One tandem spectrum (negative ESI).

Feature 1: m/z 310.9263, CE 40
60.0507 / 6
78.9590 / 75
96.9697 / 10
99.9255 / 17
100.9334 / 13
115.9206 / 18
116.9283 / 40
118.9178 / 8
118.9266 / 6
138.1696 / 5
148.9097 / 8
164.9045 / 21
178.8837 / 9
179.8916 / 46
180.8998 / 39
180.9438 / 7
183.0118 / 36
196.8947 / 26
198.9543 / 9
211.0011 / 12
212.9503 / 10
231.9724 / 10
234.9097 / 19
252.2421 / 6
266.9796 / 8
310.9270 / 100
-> Likely inorganic or metal-containing ion. RT 7.4 min.

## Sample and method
Acquired on: Thermo Q Exactive HF-X Orbitrap
Preparation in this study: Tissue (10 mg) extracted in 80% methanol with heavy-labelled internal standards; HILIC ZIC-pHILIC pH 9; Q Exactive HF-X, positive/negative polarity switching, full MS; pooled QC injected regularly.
Run details: run type: pooled QC; method: data-dependent MS/MS, negative mode; material: Brain; chromatography: HILIC; SeQuant ZIC- pHILIC (150 x 2.1mm,5um)
Study: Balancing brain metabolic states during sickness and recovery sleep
